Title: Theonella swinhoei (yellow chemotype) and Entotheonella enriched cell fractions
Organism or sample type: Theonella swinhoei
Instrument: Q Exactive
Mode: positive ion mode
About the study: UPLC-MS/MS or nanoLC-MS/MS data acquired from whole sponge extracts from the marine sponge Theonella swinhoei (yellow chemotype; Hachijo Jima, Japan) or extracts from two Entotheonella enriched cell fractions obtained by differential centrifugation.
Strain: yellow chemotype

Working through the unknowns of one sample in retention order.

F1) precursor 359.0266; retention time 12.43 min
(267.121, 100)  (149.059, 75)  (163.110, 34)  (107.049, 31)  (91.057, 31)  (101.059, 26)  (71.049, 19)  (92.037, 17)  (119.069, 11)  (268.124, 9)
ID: Fragments with one fitting formula: 119.069 C5H11O3+, 107.049 C7H7O+, 101.059 C5H9O2+, 71.049 C4H7O+.

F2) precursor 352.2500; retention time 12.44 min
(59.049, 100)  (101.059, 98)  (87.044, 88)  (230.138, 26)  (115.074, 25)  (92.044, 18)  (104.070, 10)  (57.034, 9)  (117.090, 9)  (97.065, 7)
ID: Fragments with one fitting formula: 117.090 C6H13O2+, 104.070 C4H10NO2+, 101.059 C5H9O2+, 97.065 C6H9O+, 87.044 C4H7O2+, 59.049 C3H7O+, 57.034 C3H5O+. Candidate ion formulas, none certain: C17H38NO4S+ 0.45.

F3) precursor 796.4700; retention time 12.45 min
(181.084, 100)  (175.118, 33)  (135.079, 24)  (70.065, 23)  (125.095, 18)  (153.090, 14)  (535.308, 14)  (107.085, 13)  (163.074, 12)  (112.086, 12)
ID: Fragments with one fitting formula: 112.086 C5H10N3+, 107.085 C8H11+, 70.065 C4H8N+.

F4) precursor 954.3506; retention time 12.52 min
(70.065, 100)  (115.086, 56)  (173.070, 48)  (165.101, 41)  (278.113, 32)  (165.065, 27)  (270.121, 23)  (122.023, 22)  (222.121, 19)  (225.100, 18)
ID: Fragments with one fitting formula: 115.086 C5H11N2O+, 70.065 C4H8N+.

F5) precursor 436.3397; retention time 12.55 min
(149.022, 100)[C8H5O3+]  (71.086, 13)[C5H11+]  (57.070, 10)[C4H9+]  (101.059, 10)[C5H9O2+]  (92.038, 10)  (261.864, 6)  (154.067, 6)  (306.172, 5)  (404.125, 5)
ID: Likely Diisononyl phthalate, CC(C)CCCCCCOC(=O)c1ccccc1C(=O)OCCCCCCC(C)C or a close isomer (C26H42O4, [M+NH4]+). Likely class: Benzene and substituted derivatives. (p = 0.84).
Possible structures for C26H42O4 [M+NH4]+ (probability): Diisononyl phthalate, CC(C)CCCCCCOC(=O)c1ccccc1C(=O)OCCCCCCC(C)C 0.39 | Bis(3,5,5-trimethylhexyl) phthalate, CC(CCOC(=O)c1ccccc1C(=O)OCCC(C)CC(C)(C)C)CC(C)(C)C 0.06 | Dinonyl phthalate, CCCCCCCCCOC(=O)c1ccccc1C(=O)OCCCCCCCCC 0.04 | something else 0.51

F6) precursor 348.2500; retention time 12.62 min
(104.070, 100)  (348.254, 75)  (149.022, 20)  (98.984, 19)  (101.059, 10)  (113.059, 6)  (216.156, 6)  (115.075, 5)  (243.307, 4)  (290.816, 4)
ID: Candidate ion formulas, none certain: C21H34NO3+ 0.56. Top candidate: [M+H]+ of C21H33NO3. If C21H34NO3+: fragments: 149.022 C8H5O3+, 115.075 C6H11O2+, 113.059 C6H9O2+, 104.070 C4H10NO2+, 101.059 C5H9O2+.

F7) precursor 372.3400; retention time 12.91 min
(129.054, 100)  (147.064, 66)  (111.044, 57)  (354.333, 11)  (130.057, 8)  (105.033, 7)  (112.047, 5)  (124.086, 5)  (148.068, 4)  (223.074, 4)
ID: Fragments with one fitting formula: 129.054 C6H9O3+, 111.044 C6H7O2+.

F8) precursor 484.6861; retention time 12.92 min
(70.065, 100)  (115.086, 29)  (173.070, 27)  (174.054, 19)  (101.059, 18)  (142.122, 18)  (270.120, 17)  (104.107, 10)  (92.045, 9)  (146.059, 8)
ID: Fragments with one fitting formula: 115.086 C5H11N2O+, 104.107 C5H14NO+, 101.059 C5H9O2+, 70.065 C4H8N+.

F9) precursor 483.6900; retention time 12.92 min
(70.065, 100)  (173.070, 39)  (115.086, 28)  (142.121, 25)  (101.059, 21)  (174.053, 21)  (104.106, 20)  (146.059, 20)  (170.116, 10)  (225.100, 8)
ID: Fragments with one fitting formula: 115.086 C5H11N2O+, 104.106 C5H14NO+, 101.059 C5H9O2+, 70.065 C4H8N+.

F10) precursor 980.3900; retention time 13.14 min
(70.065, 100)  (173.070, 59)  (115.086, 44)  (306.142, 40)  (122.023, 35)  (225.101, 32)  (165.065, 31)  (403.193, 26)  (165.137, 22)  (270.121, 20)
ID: Fragments with one fitting formula: 165.137 C10H17N2+, 115.086 C5H11N2O+, 70.065 C4H8N+.

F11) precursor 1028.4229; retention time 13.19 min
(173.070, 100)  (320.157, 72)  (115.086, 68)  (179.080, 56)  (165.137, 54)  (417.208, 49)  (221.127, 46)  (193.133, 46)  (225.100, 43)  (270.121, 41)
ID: Fragments with one fitting formula: 165.137 C10H17N2+, 115.086 C5H11N2O+.

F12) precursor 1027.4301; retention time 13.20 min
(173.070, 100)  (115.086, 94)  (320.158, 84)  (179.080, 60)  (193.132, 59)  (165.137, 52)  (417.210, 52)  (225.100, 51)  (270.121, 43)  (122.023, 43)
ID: Fragments with one fitting formula: 165.137 C10H17N2+, 115.086 C5H11N2O+.

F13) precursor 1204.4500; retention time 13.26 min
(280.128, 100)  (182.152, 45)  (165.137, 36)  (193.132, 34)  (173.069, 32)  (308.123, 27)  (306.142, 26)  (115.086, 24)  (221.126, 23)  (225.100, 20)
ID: Fragments with one fitting formula: 165.137 C10H17N2+, 115.086 C5H11N2O+.

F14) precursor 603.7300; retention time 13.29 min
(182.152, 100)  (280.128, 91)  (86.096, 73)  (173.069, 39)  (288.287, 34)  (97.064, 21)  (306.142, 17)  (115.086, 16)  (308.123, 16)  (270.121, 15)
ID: Fragments with one fitting formula: 115.086 C5H11N2O+, 97.064 C6H9O+, 86.096 C5H12N+.

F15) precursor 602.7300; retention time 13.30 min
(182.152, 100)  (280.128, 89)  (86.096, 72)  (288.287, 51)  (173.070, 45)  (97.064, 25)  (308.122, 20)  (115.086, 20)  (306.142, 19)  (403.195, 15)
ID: Fragments with one fitting formula: 115.086 C5H11N2O+, 97.064 C6H9O+, 86.096 C5H12N+.

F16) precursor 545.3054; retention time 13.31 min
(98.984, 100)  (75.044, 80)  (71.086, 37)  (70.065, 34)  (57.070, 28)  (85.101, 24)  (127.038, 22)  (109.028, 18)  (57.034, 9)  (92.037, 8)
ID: Fragments with one fitting formula: 127.038 C6H7O3+, 109.028 C6H5O2+, 85.101 C6H13+, 75.044 C3H7O2+, 71.086 C5H11+, 70.065 C4H8N+, 57.070 C4H9+.

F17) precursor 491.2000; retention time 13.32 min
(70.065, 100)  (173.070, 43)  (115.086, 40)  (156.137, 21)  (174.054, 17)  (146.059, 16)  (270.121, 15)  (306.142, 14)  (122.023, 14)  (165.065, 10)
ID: Fragments with one fitting formula: 115.086 C5H11N2O+, 70.065 C4H8N+. Candidate ion formulas, none certain: C25H35N2O4S2+ 0.41.

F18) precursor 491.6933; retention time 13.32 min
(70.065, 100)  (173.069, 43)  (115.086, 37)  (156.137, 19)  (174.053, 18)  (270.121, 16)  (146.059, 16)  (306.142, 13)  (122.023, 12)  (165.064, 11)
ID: Fragments with one fitting formula: 115.086 C5H11N2O+, 70.065 C4H8N+.

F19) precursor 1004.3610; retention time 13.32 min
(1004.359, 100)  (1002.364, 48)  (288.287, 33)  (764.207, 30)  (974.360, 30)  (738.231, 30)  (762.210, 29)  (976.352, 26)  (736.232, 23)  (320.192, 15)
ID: Unassigned.

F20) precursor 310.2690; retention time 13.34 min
(101.059, 100)[C5H9O2+]  (59.049, 98)[C3H7O+]  (310.268, 14)[precursor]  (57.034, 12)[C3H5O+]  (57.070, 8)[C4H9+]  (87.044, 7)[C4H7O2+]  (117.090, 4)[C6H13O2+ (loss of C11H24NNa)]  (115.075, 4)[C6H11O2+ (loss of C11H26NNa)]  (71.086, 4)[C5H11+]  (95.085, 4)
ID: Best ion formula, uncertain: C17H37NNaO2+. This ion alone may not settle the call. (p = 0.69)

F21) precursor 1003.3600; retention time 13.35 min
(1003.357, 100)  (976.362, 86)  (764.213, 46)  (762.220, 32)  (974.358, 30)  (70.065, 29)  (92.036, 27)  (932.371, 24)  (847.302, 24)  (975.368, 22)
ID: Losses from the precursor: CO to 975.368. Fragments with one fitting formula: 70.065 C4H8N+.

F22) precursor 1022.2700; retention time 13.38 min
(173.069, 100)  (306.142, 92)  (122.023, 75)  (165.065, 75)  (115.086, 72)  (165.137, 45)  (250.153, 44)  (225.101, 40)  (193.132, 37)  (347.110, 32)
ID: Fragments with one fitting formula: 165.137 C10H17N2+, 115.086 C5H11N2O+.

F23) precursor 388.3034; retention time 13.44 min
(129.054, 100)[C6H9O3+]  (270.277, 78)[C17H36NO+ (loss of C4H6O4)]  (147.064, 66)[C6H11O4+]  (145.048, 61)[C6H9O4+]  (101.059, 45)[C5H9O2+]  (71.086, 41)[C5H11+]  (111.044, 39)[C6H7O2+]  (388.301, 29)[precursor]  (57.070, 25)[C4H9+]  (89.060, 24)
ID: Best ion formula, uncertain: C21H42NO5+. The call may need more than this one scan. (p = 0.51)

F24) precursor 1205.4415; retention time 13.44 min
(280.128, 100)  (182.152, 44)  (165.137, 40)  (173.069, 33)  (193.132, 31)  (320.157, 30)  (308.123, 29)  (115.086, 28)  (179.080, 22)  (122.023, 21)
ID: Fragments with one fitting formula: 165.137 C10H17N2+, 115.086 C5H11N2O+.

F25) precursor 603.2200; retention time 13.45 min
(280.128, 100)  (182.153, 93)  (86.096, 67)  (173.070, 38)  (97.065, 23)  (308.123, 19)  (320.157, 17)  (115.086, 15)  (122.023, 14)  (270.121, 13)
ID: Fragments with one fitting formula: 115.086 C5H11N2O+, 97.065 C6H9O+, 86.096 C5H12N+.

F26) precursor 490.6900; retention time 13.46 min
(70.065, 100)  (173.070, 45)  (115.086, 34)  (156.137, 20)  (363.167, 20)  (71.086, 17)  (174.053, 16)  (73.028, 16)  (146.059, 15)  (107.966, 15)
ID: Fragments with one fitting formula: 115.086 C5H11N2O+, 73.028 C3H5O2+, 71.086 C5H11+, 70.065 C4H8N+.

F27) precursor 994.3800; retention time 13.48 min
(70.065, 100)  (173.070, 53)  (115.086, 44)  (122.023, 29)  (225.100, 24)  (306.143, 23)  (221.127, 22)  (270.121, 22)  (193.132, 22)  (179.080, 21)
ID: Fragments with one fitting formula: 115.086 C5H11N2O+, 70.065 C4H8N+.

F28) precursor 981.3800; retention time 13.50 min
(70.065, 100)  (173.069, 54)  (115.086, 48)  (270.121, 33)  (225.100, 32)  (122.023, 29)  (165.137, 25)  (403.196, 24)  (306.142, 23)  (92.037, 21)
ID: Fragments with one fitting formula: 165.137 C10H17N2+, 115.086 C5H11N2O+, 70.065 C4H8N+.

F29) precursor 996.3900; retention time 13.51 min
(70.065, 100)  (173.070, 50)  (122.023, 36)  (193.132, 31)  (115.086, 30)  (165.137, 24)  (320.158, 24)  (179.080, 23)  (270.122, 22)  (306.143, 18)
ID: Fragments with one fitting formula: 165.137 C10H17N2+, 115.086 C5H11N2O+, 70.065 C4H8N+.

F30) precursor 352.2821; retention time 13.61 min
(104.070, 100)[C4H10NO2+]  (87.044, 37)[C4H7O2+]  (59.050, 37)[C3H7O+]  (101.059, 37)[C5H9O2+]  (56.050, 18)[C3H6N+]  (81.070, 16)[C6H9+]  (230.137, 15)  (160.095, 13)[C7H14NO3+ (loss of C14H24)]  (115.075, 5)[C6H11O2+]  (69.070, 5)[C5H9+]
ID: C21H38NO3+; most likely C21H37NO3 as [M+H]+. No structure assigned. (p = 0.74)

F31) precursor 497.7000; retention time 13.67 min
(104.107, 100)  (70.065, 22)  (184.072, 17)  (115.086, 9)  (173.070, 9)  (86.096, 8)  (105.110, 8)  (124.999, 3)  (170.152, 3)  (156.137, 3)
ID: Fragments with one fitting formula: 115.086 C5H11N2O+, 104.107 C5H14NO+, 86.096 C5H12N+, 70.065 C4H8N+.

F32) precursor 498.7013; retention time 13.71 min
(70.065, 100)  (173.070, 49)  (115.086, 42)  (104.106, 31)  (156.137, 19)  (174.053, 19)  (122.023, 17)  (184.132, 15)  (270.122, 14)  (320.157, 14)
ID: Fragments with one fitting formula: 115.086 C5H11N2O+, 104.106 C5H14NO+, 70.065 C4H8N+.

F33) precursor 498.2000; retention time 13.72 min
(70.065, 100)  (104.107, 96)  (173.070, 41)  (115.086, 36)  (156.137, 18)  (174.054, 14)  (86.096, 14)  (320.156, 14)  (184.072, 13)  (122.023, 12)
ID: Fragments with one fitting formula: 156.137 C9H18NO+, 115.086 C5H11N2O+, 104.107 C5H14NO+, 86.096 C5H12N+, 70.065 C4H8N+.

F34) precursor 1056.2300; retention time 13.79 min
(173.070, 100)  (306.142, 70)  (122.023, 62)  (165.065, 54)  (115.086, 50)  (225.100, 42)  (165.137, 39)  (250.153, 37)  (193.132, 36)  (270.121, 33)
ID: Fragments with one fitting formula: 165.137 C10H17N2+, 115.086 C5H11N2O+.
